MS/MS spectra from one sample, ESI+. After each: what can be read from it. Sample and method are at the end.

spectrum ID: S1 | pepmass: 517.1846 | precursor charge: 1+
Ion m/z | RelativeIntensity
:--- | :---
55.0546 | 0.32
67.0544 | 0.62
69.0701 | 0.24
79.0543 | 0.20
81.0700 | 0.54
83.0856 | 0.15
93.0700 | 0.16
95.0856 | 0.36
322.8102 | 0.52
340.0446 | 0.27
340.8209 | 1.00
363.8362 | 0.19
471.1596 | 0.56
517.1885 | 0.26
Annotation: By mass alone: 95.0856 C7H11+, 93.0700 C7H9+, 83.0856 C6H11+, 81.0700 C6H9+, 79.0543 C6H7+, 69.0701 C5H9+, 67.0544 C5H7+, 55.0546 C4H7+. RT 5.8 min.

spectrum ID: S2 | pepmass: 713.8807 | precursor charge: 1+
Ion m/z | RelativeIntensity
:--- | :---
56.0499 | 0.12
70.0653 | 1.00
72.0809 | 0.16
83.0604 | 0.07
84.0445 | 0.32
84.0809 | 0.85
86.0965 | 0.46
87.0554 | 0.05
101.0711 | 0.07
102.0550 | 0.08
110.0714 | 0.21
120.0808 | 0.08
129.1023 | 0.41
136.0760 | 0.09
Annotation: By mass alone: 136.0760 C8H10NO+, 129.1023 C6H13N2O+, 120.0808 C8H10N+, 110.0714 C5H8N3+, 102.0550 C4H8NO2+, 101.0711 C4H9N2O+, 87.0554 C3H7N2O+, 86.0965 C5H12N+, 84.0809 C5H10N+, 84.0445 C4H6NO+, 83.0604 C4H7N2+, 72.0809 C4H10N+, 70.0653 C4H8N+, 56.0499 C3H6N+. Often a marker: 110.0714 (histidine immonium), 86.0965 (leucine or isoleucine immonium), 84.0809 (lysine or pipecolate immonium); isomers are possible. RT 6.1 min.

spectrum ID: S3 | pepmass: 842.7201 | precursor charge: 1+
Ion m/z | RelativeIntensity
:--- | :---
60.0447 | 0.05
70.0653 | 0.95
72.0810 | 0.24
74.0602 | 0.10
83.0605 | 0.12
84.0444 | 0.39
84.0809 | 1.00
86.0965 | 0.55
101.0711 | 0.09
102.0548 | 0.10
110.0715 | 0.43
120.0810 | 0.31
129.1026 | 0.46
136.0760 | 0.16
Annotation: By mass alone: 136.0760 C8H10NO+, 129.1026 C6H13N2O+, 120.0810 C8H10N+, 110.0715 C5H8N3+, 102.0548 C4H8NO2+, 101.0711 C4H9N2O+, 86.0965 C5H12N+, 84.0809 C5H10N+, 84.0444 C4H6NO+, 83.0605 C4H7N2+, 74.0602 C3H8NO+, 72.0810 C4H10N+, 70.0653 C4H8N+, 60.0447 C2H6NO+. Often a marker: 136.0760 (tyrosine immonium), 120.0810 (phenylalanine immonium), 110.0715 (histidine immonium); isomers are possible. RT 6.2 min.

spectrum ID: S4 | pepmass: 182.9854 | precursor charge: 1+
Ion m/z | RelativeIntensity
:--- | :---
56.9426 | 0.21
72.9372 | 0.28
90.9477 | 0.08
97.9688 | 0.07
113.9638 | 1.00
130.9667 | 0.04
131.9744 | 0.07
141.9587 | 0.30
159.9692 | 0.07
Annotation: Reads as inorganic or metal-containing ion. RT 7.5 min.

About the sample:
Organism or sample type: Mus musculus
Instrument: Q Exactive
Setting: 5 cm from anus
Material: large intestine tissue
Health: Chagas disease
Treatment: Trypanosoma cruzi infection
Method: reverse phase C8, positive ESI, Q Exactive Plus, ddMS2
Time: 12 days post infection
Title: Mice GIMap Large-Intestine Positive
